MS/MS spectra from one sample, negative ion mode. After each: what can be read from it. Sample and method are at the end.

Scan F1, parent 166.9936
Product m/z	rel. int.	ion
58.991	1197
68.996	10000	CF3- (C2HF3O lost)
73.007	1642
78.959	573
80.963	869
98.974	460
108.022	760
110.935	246
112.986	2837
Assignment: Likely Hexafluoro-2-propanol, OC(C(F)(F)F)C(F)(F)F (C3H2F6O, [M-H]-). (p = 0.72). tR 5.5 min. CE 60.
Structure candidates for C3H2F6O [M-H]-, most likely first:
- Hexafluoro-2-propanol, OC(C(F)(F)F)C(F)(F)F, p=72%
- none of these, p=28%

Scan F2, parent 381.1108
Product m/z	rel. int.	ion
83.050	903	C5H7O-
90.092	602
105.848	653
143.087	10000	C11H11-
197.066	861
221.134	2712	C17H17-
227.110	910
239.145	1918	C17H19O-
295.966	686
345.134	3240
370.668	717
Assignment: [M+Cl]- of C19H22O6; a weak lead is Gibberellic acid, C=C1CC23CC1(O)CCC2C12C=CC(O)C(C)(C(=O)O1)C2C3C(=O)O or something close to it. (p = 0.64). tR 5.5 min. CE 60.
Structure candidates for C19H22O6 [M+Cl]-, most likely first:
- Gibberellic acid, C=C1CC23CC1(O)CCC2C12C=CC(O)C(C)(C(=O)O1)C2C3C(=O)O, p=48%
- C=C1CC23CC1(O)CCC2C1=CC2OC(=O)C(C)(C2O)C1C3C(=O)O, p=14%
- Gibberellin A30, C=C1CC23CC1C(O)CC2C12C=CC(O)C(C)(C(=O)O1)C2C3C(=O)O, p=10%
- Gibberellin A80, C=C1CC23CC1CC(O)C2C12C=CC(O)C(C)(C(=O)O1)C2C3C(=O)O, p=4%
- none of these, p=24%

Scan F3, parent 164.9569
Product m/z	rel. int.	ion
78.959	10000	O3P- (CH3NaO3 lost)
96.970	5049	H2O4P- (CHNaO2 lost)
Assignment: CH3NaO6P-; most likely CH5O6P as [M+Na-2H]-. No structure assigned. This ion alone may not settle the call. (p = 0.74). tR 5.5 min. CE 60.

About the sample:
Instrument: Thermo Q Exactive Orbitrap
Run details: run type: standard; material: salicylic acid, abscisic acid, jasmonic acid, hydroxytyrosol mix; method: negative mode; chromatography: Reversed phase; ACQUITY UPLC BEH C18 (100 x 2.1mm,1.7um)
Dataset: Untargeted metabolomics of Quercus ilex seedlings under drought and Phytophthora cinnamomi inoculation stresses
Repository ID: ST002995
